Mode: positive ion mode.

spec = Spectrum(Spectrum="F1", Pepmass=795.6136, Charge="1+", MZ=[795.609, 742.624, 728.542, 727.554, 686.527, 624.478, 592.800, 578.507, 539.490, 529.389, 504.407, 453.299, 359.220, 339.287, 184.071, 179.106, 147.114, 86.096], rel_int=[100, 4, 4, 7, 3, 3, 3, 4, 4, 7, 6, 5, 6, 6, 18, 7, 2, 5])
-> Precursor loses C5H8 to 727.554. Small ions: 86.096 C5H12N+.

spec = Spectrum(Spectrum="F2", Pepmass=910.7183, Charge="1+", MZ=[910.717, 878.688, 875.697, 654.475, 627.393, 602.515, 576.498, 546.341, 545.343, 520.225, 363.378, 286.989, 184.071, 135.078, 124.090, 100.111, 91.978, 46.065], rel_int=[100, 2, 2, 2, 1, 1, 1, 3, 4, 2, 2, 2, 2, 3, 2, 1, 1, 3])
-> Small ions: 100.111 C6H14N+, 46.065 C2H8N+.

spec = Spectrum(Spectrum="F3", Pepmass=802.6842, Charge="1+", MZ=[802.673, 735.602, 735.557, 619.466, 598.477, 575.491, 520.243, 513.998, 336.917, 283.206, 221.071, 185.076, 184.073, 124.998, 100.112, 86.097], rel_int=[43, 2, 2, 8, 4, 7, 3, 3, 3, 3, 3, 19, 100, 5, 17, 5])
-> Small ions: 100.112 C6H14N+, 86.097 C5H12N+.

spec = Spectrum(Spectrum="F4", Pepmass=806.5667, Charge="1+", MZ=[806.564, 747.489, 670.472, 624.497, 623.503, 575.503, 245.153, 207.016, 206.017, 184.072, 177.127, 146.979, 146.903, 118.123, 107.086, 102.126, 46.066, 41.039], rel_int=[100, 18, 4, 4, 8, 4, 6, 5, 4, 58, 6, 7, 10, 4, 6, 7, 5, 8], ion=["C46H81NO8P+ (precursor)", "", "", "", "", "C37H67O4+", "C16H21O2+", "", "", "C9H12O4+•", "C12H17O+", "", "", "C6H16NO+", "C8H11+", "", "C2H8N+", "C3H5+"])
-> Tentative composition C46H81NO8P+. Likely class: Glycerophospholipids.

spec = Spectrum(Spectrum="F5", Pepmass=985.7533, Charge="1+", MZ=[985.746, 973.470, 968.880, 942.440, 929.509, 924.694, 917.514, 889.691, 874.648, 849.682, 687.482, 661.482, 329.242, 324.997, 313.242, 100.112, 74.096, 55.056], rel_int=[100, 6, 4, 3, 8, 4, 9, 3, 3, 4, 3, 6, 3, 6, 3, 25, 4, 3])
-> Small ions: 100.112 C6H14N+, 74.096 C4H12N+.

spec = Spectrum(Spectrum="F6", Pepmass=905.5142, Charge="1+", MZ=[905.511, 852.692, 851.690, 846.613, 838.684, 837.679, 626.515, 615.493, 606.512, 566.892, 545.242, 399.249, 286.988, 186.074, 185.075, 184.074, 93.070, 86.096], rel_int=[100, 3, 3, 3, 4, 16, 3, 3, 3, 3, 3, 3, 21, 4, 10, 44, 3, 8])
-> Small ions: 93.070 C7H9+, 86.096 C5H12N+.

spec = Spectrum(Spectrum="F7", Pepmass=861.5515, Charge="1+", MZ=[842.181, 829.837, 802.891, 725.909, 602.521, 601.516, 579.278, 561.276, 547.461, 363.282, 313.266, 289.250, 287.986, 184.074, 175.145, 121.098, 113.095, 95.085], rel_int=[3, 2, 3, 2, 16, 100, 2, 3, 3, 3, 3, 2, 3, 12, 3, 2, 3, 8], ion=["", "", "", "", "", "C39H69O4+", "", "", "", "", "", "", "", "", "", "", "", "C7H11+"])
-> Ion C45H82O13P+, likely [M+H]+ of C45H81O13P; structure open. Likely class: Glycerophospholipids.

spec = Spectrum(Spectrum="F8", Pepmass=87.0805, Charge="1+", MZ=[70.942, 69.978, 69.932, 55.055, 45.034, 43.018], rel_int=[55, 3, 100, 22, 98, 80], ion=["", "", "", "", "C2H5O+ (loss of C3H6)", "C2H3O+ (loss of C3H8)"])
-> The ion is C5H11O+. A better scan would help confirm this.
Ranked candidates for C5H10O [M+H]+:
  Isovaleraldehyde, CC(C)CC=O 0.16
  Pentanal, CCCCC=O 0.08
  2-Pentanone, CCCC(C)=O 0.07
  something else 0.69

spec = Spectrum(Spectrum="F9", Pepmass=804.5516, Charge="1+", MZ=[790.540, 781.513, 775.313, 772.643, 746.463, 745.890, 745.481, 719.454, 622.475, 621.486, 493.414, 321.170, 308.882, 295.229, 206.017, 184.070, 120.967, 99.077], rel_int=[5, 6, 7, 6, 19, 7, 19, 54, 11, 35, 10, 15, 6, 6, 100, 37, 11, 16], ion=["C45H77NO8P+ (loss of CH2)", "", "", "", "", "", "C43H70O8P+ (loss of C3H9N)", "C40H66NO8P+•", "", "", "", "C18H25O5+", "", "", "", "", "", ""])
-> Tentative composition C46H79NO8P+. Likely class: Glycerophospholipids.

spec = Spectrum(Spectrum="F10", Pepmass=907.5324, Charge="1+", MZ=[907.528, 873.702, 872.685, 862.536, 839.702, 745.444, 648.482, 647.499, 625.515, 599.490, 572.464, 335.216, 286.983, 283.017, 185.071, 184.072, 86.096, 74.097], rel_int=[100, 1, 2, 1, 1, 1, 1, 9, 2, 1, 1, 1, 2, 32, 3, 3, 3, 2], ion=["C47H81NaO13P+ (precursor)", "", "", "", "", "", "", "", "", "", "", "", "", "C6H13NaO9P+", "", "", "", ""])
-> Tentative composition C47H81NaO13P+.

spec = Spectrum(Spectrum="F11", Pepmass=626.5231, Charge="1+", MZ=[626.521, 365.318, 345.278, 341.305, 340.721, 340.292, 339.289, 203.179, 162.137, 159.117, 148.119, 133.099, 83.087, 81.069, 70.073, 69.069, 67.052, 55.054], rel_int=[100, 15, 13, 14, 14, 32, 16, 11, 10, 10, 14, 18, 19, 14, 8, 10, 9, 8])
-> Small ions: 159.117 C12H15+, 81.069 C6H9+, 55.054 C4H7+.

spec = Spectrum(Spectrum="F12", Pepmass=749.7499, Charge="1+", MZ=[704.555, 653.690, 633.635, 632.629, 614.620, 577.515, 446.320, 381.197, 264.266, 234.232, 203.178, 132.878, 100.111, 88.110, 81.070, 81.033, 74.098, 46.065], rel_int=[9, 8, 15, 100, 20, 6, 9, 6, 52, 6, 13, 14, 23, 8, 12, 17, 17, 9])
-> Small ions: 100.111 C6H14N+, 81.070 C6H9+, 46.065 C2H8N+.

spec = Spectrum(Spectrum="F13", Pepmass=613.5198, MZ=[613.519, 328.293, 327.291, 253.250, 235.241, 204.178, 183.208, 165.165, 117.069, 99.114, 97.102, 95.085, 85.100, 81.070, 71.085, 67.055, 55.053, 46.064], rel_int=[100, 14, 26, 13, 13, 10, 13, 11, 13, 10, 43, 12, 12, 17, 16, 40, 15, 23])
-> Small ions: 117.069 C9H9+, 97.102 C7H13+, 95.085 C7H11+, 81.070 C6H9+, 71.085 C5H11+, 46.064 C2H8N+.

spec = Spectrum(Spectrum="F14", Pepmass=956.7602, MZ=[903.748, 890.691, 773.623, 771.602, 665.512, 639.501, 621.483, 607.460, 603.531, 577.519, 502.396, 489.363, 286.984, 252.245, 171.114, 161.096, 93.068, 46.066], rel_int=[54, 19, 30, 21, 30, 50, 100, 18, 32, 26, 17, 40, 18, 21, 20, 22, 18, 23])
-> Small ions: 46.066 C2H8N+.

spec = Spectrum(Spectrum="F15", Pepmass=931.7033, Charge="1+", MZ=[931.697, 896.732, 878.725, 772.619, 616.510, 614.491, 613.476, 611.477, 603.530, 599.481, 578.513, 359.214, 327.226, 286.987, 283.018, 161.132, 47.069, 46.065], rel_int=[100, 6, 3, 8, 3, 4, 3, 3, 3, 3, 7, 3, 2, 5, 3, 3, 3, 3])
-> Small ions: 161.132 C12H17+, 46.065 C2H8N+.

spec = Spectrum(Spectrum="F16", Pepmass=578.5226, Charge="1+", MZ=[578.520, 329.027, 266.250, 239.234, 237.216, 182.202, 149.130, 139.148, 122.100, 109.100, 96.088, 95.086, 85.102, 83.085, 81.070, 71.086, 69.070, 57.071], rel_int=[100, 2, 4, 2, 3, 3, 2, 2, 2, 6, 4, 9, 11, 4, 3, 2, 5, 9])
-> Small ions: 139.148 C10H19+, 95.086 C7H11+, 85.102 C6H13+, 83.085 C6H11+, 81.070 C6H9+, 71.086 C5H11+, 69.070 C5H9+.

spec = Spectrum(Spectrum="F17", Pepmass=782.5672, Charge="1+", MZ=[782.569, 723.493, 697.462, 600.508, 599.502, 565.474, 510.773, 313.271, 203.180, 184.072, 125.001, 87.054, 86.096, 86.060, 60.080], rel_int=[69, 8, 4, 6, 24, 4, 2, 5, 6, 100, 2, 4, 8, 64, 5], ion=["C44H81NO8P+ (precursor)", "C41H72O8P+ (loss of C3H9N)", "", "", "C39H67O4+ (loss of C5H14NO4P)", "", "", "", "C15H23+", "C5H15NO4P+", "", "", "C5H12N+", "C4H8NO+", "C3H10N+"])
-> Likely the lipid PC 36:4 (C44H80NO8P, [M+H]+).

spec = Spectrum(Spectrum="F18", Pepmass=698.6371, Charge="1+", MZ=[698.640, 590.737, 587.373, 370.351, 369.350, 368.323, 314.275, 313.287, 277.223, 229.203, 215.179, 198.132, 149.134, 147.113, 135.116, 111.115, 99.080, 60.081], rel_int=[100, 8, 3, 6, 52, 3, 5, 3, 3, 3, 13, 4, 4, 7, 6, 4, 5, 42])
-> Small ions: 135.116 C10H15+, 60.081 C3H10N+.

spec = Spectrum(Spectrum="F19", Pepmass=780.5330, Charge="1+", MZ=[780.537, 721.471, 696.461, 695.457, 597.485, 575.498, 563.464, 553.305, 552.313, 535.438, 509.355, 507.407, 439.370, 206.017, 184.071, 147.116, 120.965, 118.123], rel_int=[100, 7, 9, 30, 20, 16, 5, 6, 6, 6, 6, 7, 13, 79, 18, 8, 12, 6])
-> Small ions: 147.116 C11H15+, 118.123 C6H16NO+.

spec = Spectrum(Spectrum="F20", Pepmass=808.5795, MZ=[808.583, 759.605, 749.511, 626.586, 626.516, 625.517, 537.483, 340.289, 339.285, 206.020, 184.073, 149.096, 146.981, 139.111, 95.087, 87.063, 86.061, 44.050], rel_int=[100, 5, 12, 6, 10, 54, 6, 6, 4, 12, 35, 6, 6, 4, 6, 5, 92, 8], ion=["C44H84NNaO8P+ (precursor)", "", "C41H75NaO8P+ (loss of C3H9N)", "", "", "", "C32H66NaO4+", "", "C19H40NaO3+", "", "", "C10H13O+", "C2H5NaO4P+", "", "", "", "C4H8NO+", "C2H6N+"])
-> Tentative composition C44H84NNaO8P+.

spec = Spectrum(Spectrum="F21", Pepmass=806.5457, Charge="1+", MZ=[806.547, 747.487, 722.490, 722.450, 721.477, 624.499, 623.500, 617.510, 601.513, 578.508, 556.834, 426.334, 206.017, 185.074, 184.072, 120.965, 86.060, 83.083], rel_int=[100, 17, 12, 7, 31, 13, 33, 14, 8, 5, 8, 7, 78, 5, 55, 13, 42, 5], ion=["C44H82KNO7P+ (precursor)", "", "C39H74KNO6P+ (loss of C5H8O)", "C38H70KNO7P+ (loss of C6H12)", "C39H73KNO6P+•", "", "", "", "", "", "", "", "", "", "", "", "C4H8NO+", ""])
-> Tentative composition C44H82KNO7P+. Another ion of the same compound would help confirm this.

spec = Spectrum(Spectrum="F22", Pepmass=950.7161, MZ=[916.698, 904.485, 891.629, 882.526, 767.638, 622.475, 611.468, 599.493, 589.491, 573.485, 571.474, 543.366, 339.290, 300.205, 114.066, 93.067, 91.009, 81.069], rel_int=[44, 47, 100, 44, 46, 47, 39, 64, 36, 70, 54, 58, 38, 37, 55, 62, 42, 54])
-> Small ions: 81.069 C6H9+.

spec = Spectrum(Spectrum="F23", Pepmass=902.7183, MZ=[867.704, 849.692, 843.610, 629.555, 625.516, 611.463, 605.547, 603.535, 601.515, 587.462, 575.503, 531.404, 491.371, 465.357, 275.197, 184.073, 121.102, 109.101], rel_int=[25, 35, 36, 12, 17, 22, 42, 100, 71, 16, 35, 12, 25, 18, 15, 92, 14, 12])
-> Small ions: 109.101 C8H13+.

spec = Spectrum(Spectrum="F24", Pepmass=785.6141, MZ=[785.606, 602.520, 581.485, 529.388, 496.438, 206.013, 185.075, 184.073, 136.047, 95.086, 87.058, 86.060], rel_int=[38, 25, 2, 7, 2, 2, 5, 100, 3, 3, 4, 34], ion=["", "", "", "", "", "", "", "C5H15NO4P+", "", "", "", "C4H8NO+"])
-> Likely the lipid PC O-36:4 (C44H82NO7P, [M+NH4]+).

spec = Spectrum(Spectrum="F25", Pepmass=780.5529, Charge="1+", MZ=[780.550, 721.473, 696.469, 695.456, 597.485, 591.496, 535.434, 521.445, 507.404, 493.415, 467.403, 435.344, 305.281, 206.017, 184.072, 173.131, 151.144, 146.984], rel_int=[100, 17, 5, 6, 18, 8, 8, 4, 7, 6, 15, 8, 4, 15, 16, 5, 5, 14], ion=["C44H79NO8P+ (precursor)", "", "C39H69O8P+•", "", "", "C37H67O5+ (loss of C7H12NO3P)", "C33H59O5+", "", "C31H55O5+", "", "", "C27H47O4+", "", "", "C5H15NO4P+", "C13H17+", "", "C4H4O4P+"])
-> Likely the lipid PC 36:5 (C44H78NO8P, [M+H]+).

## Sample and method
Source: Homo sapiens
Mass spectrometer: 6545 Q-TOF LC/MS
Study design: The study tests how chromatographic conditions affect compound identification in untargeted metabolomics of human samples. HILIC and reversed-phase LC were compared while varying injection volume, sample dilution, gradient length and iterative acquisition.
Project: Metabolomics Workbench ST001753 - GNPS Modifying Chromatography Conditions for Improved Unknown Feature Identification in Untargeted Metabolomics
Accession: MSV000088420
